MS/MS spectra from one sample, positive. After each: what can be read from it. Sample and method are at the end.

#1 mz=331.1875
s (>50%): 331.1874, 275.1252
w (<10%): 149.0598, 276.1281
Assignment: Best ion formula, uncertain: C18H28NaO4+. This scan alone may not settle the call. RT 404 s.
Annotated peaks: 149.0598 C9H9O2+; 275.1252 C14H20NaO4+; 331.1874 precursor

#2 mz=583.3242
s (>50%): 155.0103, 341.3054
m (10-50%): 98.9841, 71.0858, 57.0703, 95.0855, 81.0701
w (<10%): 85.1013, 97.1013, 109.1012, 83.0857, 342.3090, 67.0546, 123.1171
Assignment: Probably LPI 18:0, C27H53O12P, as [M+H-H2O]+. RT 405 s.
Annotated peaks: 57.0703 C4H9+; 67.0546 C5H7+; 71.0858 C5H11+; 81.0701 C6H9+; 83.0857 C6H11+; 85.1013 C6H13+; 95.0855 C7H11+; 97.1013 C7H13+; 98.9841 H4O4P+; 109.1012 C8H13+; 123.1171 C9H15+; 155.0103 C3H8O5P+; 341.3054 C21H41O3+

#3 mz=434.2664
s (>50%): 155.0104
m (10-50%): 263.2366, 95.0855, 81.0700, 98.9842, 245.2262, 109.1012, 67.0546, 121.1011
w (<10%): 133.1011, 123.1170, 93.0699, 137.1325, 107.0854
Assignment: Best ion formula, uncertain: C21H41NO6P+. RT 405 s.
Ranked candidates for C21H37O6P [M+NH4]+: CPA(18:2(9Z,12Z)/0:0), CCCCCC=CCC=CCCCCCCCC(=O)OCC1COP(=O)(O)O1 0.44; none of these 0.56
Annotated peaks: 67.0546 C5H7+; 81.0700 C6H9+; 93.0699 C7H9+; 95.0855 C7H11+; 98.9842 H4O4P+; 107.0854 C8H11+; 109.1012 C8H13+; 121.1011 C9H13+; 123.1170 C9H15+; 133.1011 C10H13+; 137.1325 C10H17+; 155.0104 C3H8O5P+; 245.2262 C18H29+; 263.2366 C18H31O+

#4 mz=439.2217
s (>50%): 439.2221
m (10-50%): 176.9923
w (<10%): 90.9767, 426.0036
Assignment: Best ion formula, uncertain: C21H37NaO6P+. RT 405 s.
Ranked candidates for C21H37O6P [M+Na]+: CPA(18:2(9Z,12Z)/0:0), CCCCCC=CCC=CCCCCCCCC(=O)OCC1COP(=O)(O)O1 0.21; none of these 0.79
Annotated peaks: 176.9923 C3H7NaO5P+; 439.2221 precursor

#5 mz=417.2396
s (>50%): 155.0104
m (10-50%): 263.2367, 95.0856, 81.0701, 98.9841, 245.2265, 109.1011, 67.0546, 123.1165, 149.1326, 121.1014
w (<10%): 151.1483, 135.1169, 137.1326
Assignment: Best ion formula, uncertain: C21H38O6P+. RT 406 s.
Ranked candidates for C21H37O6P [M+H]+: CPA(18:2(9Z,12Z)/0:0), CCCCCC=CCC=CCCCCCCCC(=O)OCC1COP(=O)(O)O1 0.43; none of these 0.57
Annotated peaks: 67.0546 C5H7+; 81.0701 C6H9+; 95.0856 C7H11+; 98.9841 H4O4P+; 109.1011 C8H13+; 121.1014 C9H13+; 123.1165 C9H15+; 135.1169 C10H15+; 137.1326 C10H17+; 149.1326 C11H17+; 151.1483 C11H19+; 155.0104 C3H8O5P+; 245.2265 C18H29+; 263.2367 C18H31O+

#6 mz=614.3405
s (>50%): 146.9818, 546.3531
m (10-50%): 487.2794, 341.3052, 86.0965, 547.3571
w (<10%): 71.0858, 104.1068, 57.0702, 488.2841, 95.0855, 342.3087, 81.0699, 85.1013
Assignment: Low-mass fragments fit 104.1068 C5H14NO+, 86.0965 C5H12N+, 71.0858 C5H11+, 57.0702 C4H9+. Commonly read as 86.0965 (leucine or isoleucine immonium), though other structures fit. RT 407 s.

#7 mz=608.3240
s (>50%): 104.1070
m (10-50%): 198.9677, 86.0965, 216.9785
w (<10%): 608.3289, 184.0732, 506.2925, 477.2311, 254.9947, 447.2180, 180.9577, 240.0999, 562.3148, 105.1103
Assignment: Low-mass fragments fit 104.1070 C5H14NO+, 86.0965 C5H12N+. Commonly read as 104.1070 (choline), though other structures fit. RT 407 s.

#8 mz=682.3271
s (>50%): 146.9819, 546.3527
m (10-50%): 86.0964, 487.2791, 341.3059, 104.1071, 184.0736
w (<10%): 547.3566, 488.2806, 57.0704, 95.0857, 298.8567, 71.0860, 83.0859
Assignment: Low-mass fragments fit 104.1071 C5H14NO+, 86.0964 C5H12N+, 57.0704 C4H9+. Commonly read as 104.1071 (choline), though other structures fit. RT 408 s.

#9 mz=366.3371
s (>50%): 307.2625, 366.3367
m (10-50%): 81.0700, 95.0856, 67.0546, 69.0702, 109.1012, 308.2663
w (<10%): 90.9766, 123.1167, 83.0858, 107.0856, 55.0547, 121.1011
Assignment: A weak lead: FA 18:2 ester of choline, C23H44NO2, [M]+. RT 408 s.
Annotated peaks: 55.0547 C4H7+; 67.0546 C5H7+; 69.0702 C5H9+; 81.0700 C6H9+; 83.0858 C6H11+; 95.0856 C7H11+; 107.0856 C8H11+; 109.1012 C8H13+; 121.1011 C9H13+; 123.1167 C9H15+; 307.2625 C20H35O2+; 366.3367 precursor

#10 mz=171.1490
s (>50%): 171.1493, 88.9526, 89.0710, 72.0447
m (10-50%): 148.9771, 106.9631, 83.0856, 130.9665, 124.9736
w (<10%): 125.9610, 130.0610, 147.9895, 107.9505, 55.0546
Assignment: Ion C9H19N2O+, likely [M+H]+ of C9H18N2O; structure open. RT 408 s.

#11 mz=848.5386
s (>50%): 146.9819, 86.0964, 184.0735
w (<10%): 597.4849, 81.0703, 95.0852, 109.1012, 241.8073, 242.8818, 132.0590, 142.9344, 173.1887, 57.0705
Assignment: Low-mass fragments fit 109.1012 C8H13+, 95.0852 C7H11+, 86.0964 C5H12N+, 81.0703 C6H9+. RT 409 s.

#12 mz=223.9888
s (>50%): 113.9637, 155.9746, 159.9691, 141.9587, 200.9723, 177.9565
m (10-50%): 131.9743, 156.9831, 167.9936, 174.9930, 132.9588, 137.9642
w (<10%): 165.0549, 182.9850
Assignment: Likely inorganic or metal-containing ion. RT 410 s.

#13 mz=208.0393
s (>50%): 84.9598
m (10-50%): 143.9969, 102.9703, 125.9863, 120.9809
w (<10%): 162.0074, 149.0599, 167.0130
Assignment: Probably not a sample metabolite as such: calcium adduct ion, CaC7H10N3O2+. RT 411 s.

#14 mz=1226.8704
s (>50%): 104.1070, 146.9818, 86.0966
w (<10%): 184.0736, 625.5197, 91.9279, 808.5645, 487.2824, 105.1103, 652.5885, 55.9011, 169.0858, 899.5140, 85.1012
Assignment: Low-mass fragments fit 104.1070 C5H14NO+, 86.0966 C5H12N+. Commonly read as 104.1070 (choline), though other structures fit. RT 412 s.

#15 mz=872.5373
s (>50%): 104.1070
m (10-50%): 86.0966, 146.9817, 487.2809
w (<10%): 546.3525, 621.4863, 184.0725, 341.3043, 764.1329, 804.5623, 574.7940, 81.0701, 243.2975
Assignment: Low-mass fragments fit 104.1070 C5H14NO+, 86.0966 C5H12N+. Commonly read as 104.1070 (choline), though other structures fit. RT 413 s.

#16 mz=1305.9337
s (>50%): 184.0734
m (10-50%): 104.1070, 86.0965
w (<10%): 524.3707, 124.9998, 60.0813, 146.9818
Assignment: Low-mass fragments fit 104.1070 C5H14NO+, 86.0965 C5H12N+. Commonly read as 104.1070 (choline), though other structures fit. RT 414 s.

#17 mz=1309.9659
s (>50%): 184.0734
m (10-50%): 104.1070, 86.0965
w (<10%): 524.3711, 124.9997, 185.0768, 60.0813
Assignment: Low-mass fragments fit 104.1070 C5H14NO+, 86.0965 C5H12N+. Commonly read as 104.1070 (choline), though other structures fit. RT 414 s.

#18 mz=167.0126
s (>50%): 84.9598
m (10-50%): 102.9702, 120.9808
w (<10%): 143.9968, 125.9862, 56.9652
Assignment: Likely inorganic or metal-containing ion. RT 415 s.

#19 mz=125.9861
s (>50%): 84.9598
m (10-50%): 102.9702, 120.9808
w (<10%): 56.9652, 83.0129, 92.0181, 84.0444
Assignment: Probably not a sample metabolite as such: calcium adduct ion, CaC3H4NO2+. RT 416 s.

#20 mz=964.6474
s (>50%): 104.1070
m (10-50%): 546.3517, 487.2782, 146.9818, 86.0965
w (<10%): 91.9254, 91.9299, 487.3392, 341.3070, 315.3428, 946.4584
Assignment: Best ion formula, uncertain: C46H97N2O14P2+. The selected precursor is its M+1 isotope peak. RT 417 s.

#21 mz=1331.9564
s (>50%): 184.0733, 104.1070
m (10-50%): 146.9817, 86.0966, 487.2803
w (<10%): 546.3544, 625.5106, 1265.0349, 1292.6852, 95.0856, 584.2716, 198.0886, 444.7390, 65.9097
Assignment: Low-mass fragments fit 104.1070 C5H14NO+, 86.0966 C5H12N+. Commonly read as 104.1070 (choline), though other structures fit. RT 417 s.

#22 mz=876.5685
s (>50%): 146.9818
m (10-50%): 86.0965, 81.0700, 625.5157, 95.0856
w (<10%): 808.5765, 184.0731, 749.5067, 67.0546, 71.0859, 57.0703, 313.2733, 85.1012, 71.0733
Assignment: Low-mass fragments fit 95.0856 C7H11+, 86.0965 C5H12N+, 81.0700 C6H9+, 71.0859 C5H11+, 67.0546 C5H7+, 57.0703 C4H9+. RT 420 s.

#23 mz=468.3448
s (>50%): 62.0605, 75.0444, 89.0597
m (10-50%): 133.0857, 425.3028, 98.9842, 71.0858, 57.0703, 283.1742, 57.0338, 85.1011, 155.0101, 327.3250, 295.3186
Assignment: Probably LPE O-18:0, C23H50NO6P, as [M+H]+. RT 421 s.
Annotated peaks: 57.0338 C3H5O+; 57.0703 C4H9+; 62.0605 C2H8NO+; 71.0858 C5H11+; 75.0444 C3H7O2+; 85.1011 C6H13+; 98.9842 H4O4P+; 155.0101 C3H8O5P+; 327.3250 C21H43O2+; 425.3028 C21H46O6P+

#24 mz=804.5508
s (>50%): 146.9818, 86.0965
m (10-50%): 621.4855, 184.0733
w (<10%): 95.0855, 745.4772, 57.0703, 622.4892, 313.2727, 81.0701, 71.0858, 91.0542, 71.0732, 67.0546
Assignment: A weak lead: PC 36:4, C44H80NO8P, [M+Na]+. RT 421 s.
Annotated peaks: 57.0703 C4H9+; 67.0546 C5H7+; 71.0858 C5H11+; 81.0701 C6H9+; 86.0965 C5H12N+; 91.0542 C7H7+; 95.0855 C7H11+; 146.9818 C2H5NaO4P+; 313.2727 C19H37O3+; 745.4772 C41H71NaO8P+

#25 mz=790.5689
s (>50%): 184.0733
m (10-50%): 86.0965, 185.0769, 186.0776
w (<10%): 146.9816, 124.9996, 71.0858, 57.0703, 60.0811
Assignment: Best ion formula, uncertain: C44H82NNaO7P+. Likely class: Glycerophospholipids. RT 422 s.
Annotated peaks: 86.0965 C5H12N+; 146.9816 C2H5NaO4P+

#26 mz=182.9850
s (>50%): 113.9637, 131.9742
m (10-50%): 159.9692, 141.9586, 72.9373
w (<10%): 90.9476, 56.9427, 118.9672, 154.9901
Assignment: Likely inorganic or metal-containing ion. RT 422 s.

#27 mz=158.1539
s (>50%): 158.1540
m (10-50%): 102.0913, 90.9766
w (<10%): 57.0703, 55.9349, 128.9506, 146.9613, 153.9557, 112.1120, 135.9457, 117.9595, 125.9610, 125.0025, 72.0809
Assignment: Ion C9H20NO+, likely [M+H]+ of C9H19NO; structure open. RT 423 s.
Ranked candidates for C9H19NO [M+H]+: 3-methyl-N-(2-methylpropyl)butanamide, CC(C)CNC(=O)CC(C)C 0.06; N-(2-methylpropyl)pentanamide, CCCCC(=O)NCC(C)C 0.06; N,N-dibutylformamide, CCCCN(C=O)CCCC 0.05; none of these 0.83
Annotated peaks: 57.0703 C4H9+; 72.0809 C4H10N+; 102.0913 C5H12NO+; 112.1120 C7H14N+; 158.1540 precursor

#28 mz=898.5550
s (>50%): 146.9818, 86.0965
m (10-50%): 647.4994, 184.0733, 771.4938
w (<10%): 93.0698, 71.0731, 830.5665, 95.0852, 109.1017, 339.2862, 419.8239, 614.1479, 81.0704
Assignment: Low-mass fragments fit 93.0698 C7H9+, 86.0965 C5H12N+. RT 425 s.

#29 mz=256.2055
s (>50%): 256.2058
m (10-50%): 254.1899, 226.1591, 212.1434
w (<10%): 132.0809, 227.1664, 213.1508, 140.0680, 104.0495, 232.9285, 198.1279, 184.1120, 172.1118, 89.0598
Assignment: Best ion formula, uncertain: C18H26N+. RT 427 s.
Annotated peaks: 104.0495 C7H6N+; 132.0809 C9H10N+; 172.1118 C12H14N+; 184.1120 C13H14N+; 198.1279 C14H16N+; 212.1434 C15H18N+; 213.1508 C15H19N+•; 226.1591 C16H20N+; 227.1664 C16H21N+•; 256.2058 precursor
